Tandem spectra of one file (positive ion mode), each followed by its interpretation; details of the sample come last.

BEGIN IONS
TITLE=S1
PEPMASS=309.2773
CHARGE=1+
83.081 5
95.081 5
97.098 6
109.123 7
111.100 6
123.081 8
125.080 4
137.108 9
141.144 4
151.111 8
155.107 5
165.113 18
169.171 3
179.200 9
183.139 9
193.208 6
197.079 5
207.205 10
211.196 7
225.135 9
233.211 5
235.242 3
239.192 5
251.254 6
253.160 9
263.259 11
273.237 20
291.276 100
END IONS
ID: Tentative composition C20H37O2+. Some main peaks are unassigned, so the spectrum may be mixed. Retention 23.5 min.

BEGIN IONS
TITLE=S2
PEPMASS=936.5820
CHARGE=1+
283.292 8
299.211 6
300.266 100 C19H35NNa+
502.228 8
546.433 6 C30H60NO7+
580.242 12 C21H42NO17+
581.591 6
617.815 7
618.611 5 C39H81NNaO2+
637.466 30
638.467 8
666.999 6
676.647 9
677.509 6
678.534 6
795.334 9
808.841 6
851.502 7
866.470 5
873.605 6
876.460 7
881.688 5
882.838 6
902.124 22
904.686 6
906.915 10
918.695 19
919.639 15
END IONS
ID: Tentative composition C45H87NNaO17+. This ion alone may not settle the call. (p = 0.59). Retention 23.6 min.

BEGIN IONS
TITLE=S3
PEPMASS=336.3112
95.085 2 C7H11+
97.101 2 C7H13+
109.101 2 C8H13+
111.116 1
112.061 21
114.091 1
121.101 1
123.116 2 C9H15+
128.107 1
135.117 1 C10H15+
137.132 1
147.117 1
149.132 1
151.148 1
156.139 1
161.132 1
163.147 1
165.163 1
175.147 1
189.163 1
191.179 1
205.194 1
224.186 34 C11H22N5+
235.242 1
240.231 1
301.288 7
319.298 11
336.311 100 C19H38N5+ (precursor)
END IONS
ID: Tentatively CC(C)(C)CC(C)(C)Nc1ncnc(NC(C)(C)CC(C)(C)C)n1 (C19H37N5, [M+H]+). Likely class: Triazines. (p = 0.52). Retention 23.6 min.
Ranked candidates for C19H37N5 [M+H]+: CC(C)(C)CC(C)(C)Nc1ncnc(NC(C)(C)CC(C)(C)C)n1, p=52%; 2-N,4-N-bis(2-ethylhexyl)-1,3,5-triazine-2,4-diamine, CCCCC(CC)CNc1ncnc(NCC(CC)CCCC)n1, p=6%; CCC(C)(C)C(C)(C)Nc1ncnc(NC(C)(C)C(C)(C)CC)n1, p=4%; something else, p=38%

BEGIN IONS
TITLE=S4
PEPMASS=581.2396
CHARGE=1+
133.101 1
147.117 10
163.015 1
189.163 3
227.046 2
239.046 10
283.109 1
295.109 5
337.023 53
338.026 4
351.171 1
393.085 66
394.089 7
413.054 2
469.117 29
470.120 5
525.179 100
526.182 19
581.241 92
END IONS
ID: Neutral losses: C4H8 to 525.179. Fragments with one fitting formula: 147.117 C11H15+. Retention 23.7 min.

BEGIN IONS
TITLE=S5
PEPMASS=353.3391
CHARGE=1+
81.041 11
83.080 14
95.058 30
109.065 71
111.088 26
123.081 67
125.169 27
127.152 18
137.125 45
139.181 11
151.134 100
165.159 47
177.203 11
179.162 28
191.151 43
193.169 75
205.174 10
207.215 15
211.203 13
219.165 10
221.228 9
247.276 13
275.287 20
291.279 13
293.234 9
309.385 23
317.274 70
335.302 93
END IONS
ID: The ion is C23H45O2+. This scan alone may not settle the call. Some main peaks are unassigned, so the spectrum may be mixed. Retention 23.9 min.

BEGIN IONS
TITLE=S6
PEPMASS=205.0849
121.100 35 C9H13+ (C3O3 lost)
135.080 100 C9H11O+ (C3H2O2 lost)
135.116 45
149.058 26 C9H9O2+ (C3H4O lost)
149.132 60
150.814 18
155.088 18
163.112 23
177.090 27 C11H13O2+ (CO lost)
177.127 26
205.086 97 C12H13O3+ (precursor)
END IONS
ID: Tentative composition C12H13O3+. (p = 0.71). Retention 23.9 min.

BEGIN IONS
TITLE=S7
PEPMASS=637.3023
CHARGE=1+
147.116 1
239.046 1
295.108 1
337.022 7 C11H15O8P2+
393.085 16 C15H23O8P2+
469.115 4 C21H27O8P2+
525.178 37 C25H35O8P2+
581.240 100 C29H43O8P2+ (C4H8 lost)
637.303 13 C33H51O8P2+ (precursor)
END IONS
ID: Tentative composition C33H51O8P2+. This ion alone may not settle the call. (p = 0.72). Retention 24.0 min.

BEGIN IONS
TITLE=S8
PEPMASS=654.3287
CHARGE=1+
108.956 5
120.969 4
148.004 4
152.140 3
197.822 4
264.191 4
273.712 5
290.904 4
309.283 4
310.283 4
325.913 4
334.715 5
337.829 4
379.245 4 C22H35O5+
393.087 10 C18H21NO5P2+•
471.111 6
484.846 4
510.108 4
525.183 25
581.241 100 C29H43O8P2+ (C4H11N lost)
590.692 4
598.238 7
613.252 4
617.645 5
626.251 5
637.302 29 C33H51O8P2+ (NH3 lost)
END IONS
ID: Likely formula C33H50O8P2 ([M+NH4]+, ion C33H54NO8P2+). This scan alone may not settle the call. (p = 0.75). Retention 24.0 min.
Ranked candidates for C33H50O8P2 [M+NH4]+: CC(C)(C)c1ccc(OP2(=O)OCC3(CO2)COP(=O)(Oc2ccc(C(C)(C)C)cc2C(C)(C)C)OC3)c(C(C)(C)C)c1, p=28%; something else, p=72%

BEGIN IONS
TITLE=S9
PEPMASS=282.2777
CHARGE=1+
95.085 8 C7H11+
97.064 3 C6H9O+
97.100 12 C7H13+
100.075 5 C5H10NO+
109.101 7 C8H13+
111.080 5 C7H11O+
111.116 9 C8H15+
114.091 10 C6H12NO+
121.101 6 C9H13+
123.116 4 C9H15+
125.095 4 C8H13O+
125.132 3 C9H17+
128.106 9 C7H14NO+
135.116 11 C10H15+
137.132 3 C10H17+
139.111 5 C9H15O+
142.122 6 C8H16NO+
149.132 10 C11H17+
153.127 3 C10H17O+
156.138 5 C9H18NO+
163.147 7
170.153 4 C10H20NO+
177.163 4
184.169 3 C11H22NO+ (C7H14 lost)
191.179 3
247.241 32 C18H31+ (H2O + NH3 lost)
265.251 30 C18H33O+ (NH3 lost)
282.278 100 C18H36NO+ (precursor)
END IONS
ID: A weak lead: FA 18:1 amide, C18H35NO, [M+H]+. (p = 0.61). Retention 24.0 min.

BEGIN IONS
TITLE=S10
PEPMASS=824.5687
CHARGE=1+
99.043 3
111.044 3
125.059 1
133.085 5 C6H13O3+
155.070 3
171.137 10 C10H19O2+
199.168 1
227.200 11 C14H27O2+
309.277 100 C20H37O2+
END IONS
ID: Tentative composition C42H82NO14+. (p = 0.70). Retention 24.0 min.
Ranked candidates for C42H78O14 [M+NH4]+: CCCCCCCCC=CCCCCCCCC(=O)OCCOCCOCCOCCOCCOCCOCCOCCOCCOC(=O)CCCCC(=O)O (in silico), p=16%; something else, p=84%

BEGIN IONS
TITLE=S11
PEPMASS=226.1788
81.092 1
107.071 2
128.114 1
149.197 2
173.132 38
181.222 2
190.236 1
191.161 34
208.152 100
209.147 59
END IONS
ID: The ion is C13H24NO2+. This scan alone may not settle the call. Some main peaks are unassigned, so the spectrum may be mixed. Retention 24.1 min.

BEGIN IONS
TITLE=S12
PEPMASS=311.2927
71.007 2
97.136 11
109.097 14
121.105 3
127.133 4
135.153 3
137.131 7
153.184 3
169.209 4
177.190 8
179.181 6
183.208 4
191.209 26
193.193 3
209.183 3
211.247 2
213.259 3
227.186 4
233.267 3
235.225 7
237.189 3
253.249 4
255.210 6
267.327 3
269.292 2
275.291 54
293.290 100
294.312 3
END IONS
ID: Tentative composition C20H39O2+. Some main peaks are unassigned, so the spectrum may be mixed. Retention 24.3 min.

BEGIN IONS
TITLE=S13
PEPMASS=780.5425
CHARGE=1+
99.043 2
111.044 2
133.085 4
155.070 3
171.137 12 C10H19O2+
199.169 1
227.200 13 C14H27O2+
309.277 100 C20H37O2+
END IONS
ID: Likely formula C40H74O13 ([M+NH4]+, ion C40H78NO13+). (p = 0.83). Retention 24.3 min.
Ranked candidates for C40H74O13 [M+NH4]+: CCCCCCCCC=CCCCCCCCC(=O)OCCOCCOCCOCCOCCOCCOCCOCCOC(=O)CCCCC(=O)O (in silico), p=19%; something else, p=81%

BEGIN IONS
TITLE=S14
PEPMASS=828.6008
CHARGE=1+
133.085 9 C6H13O3+
171.137 15 C10H19O2+
177.111 2
184.072 2
199.169 2
227.200 16 C14H27O2+
309.277 100 C20H37O2+
335.293 1
353.303 2
475.348 1
END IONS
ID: Tentatively CCCCCCCCC=CCCCCCCCC(=O)OCCOCCOCCOCCOCCOCCOCCOCCOCCOCCOCCOCCO or a related isomer (C42H82O14, [M+NH4]+). (p = 0.51). Retention 24.3 min.
Ranked candidates for C42H82O14 [M+NH4]+: CCCCCCCCC=CCCCCCCCC(=O)OCCOCCOCCOCCOCCOCCOCCOCCOCCOCCOCCOCCO, p=45%; CCCCCCCCC=CCCCCCCCC(=O)C(O)COCCOCCOCCOCCOCCOCCOCCOCCOCCOCCOCCO, p=13%; something else, p=42%

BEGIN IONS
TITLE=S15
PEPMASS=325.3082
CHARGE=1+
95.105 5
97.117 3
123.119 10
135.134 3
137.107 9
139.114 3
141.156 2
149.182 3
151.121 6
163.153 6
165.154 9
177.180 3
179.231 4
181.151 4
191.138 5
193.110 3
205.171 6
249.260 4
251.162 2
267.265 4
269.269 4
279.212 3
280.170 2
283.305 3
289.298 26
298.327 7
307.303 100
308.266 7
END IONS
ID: The ion is C21H41O2+. This scan alone may not settle the call. Some main peaks are unassigned, so the spectrum may be mixed. Retention 24.5 min.

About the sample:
Sample origin: Homo sapiens
Mass spectrometer: LTQ Orbitrap Velos
Material: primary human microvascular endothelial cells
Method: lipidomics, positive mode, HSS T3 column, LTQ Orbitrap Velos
Treatment: icMERS-CoV infection
Extract: MPLEx chloroform phase (lipids)
Time: 36 h
Dataset: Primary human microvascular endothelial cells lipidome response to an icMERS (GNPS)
Tags: omics, lipidomics, MERS-CoV
Accession: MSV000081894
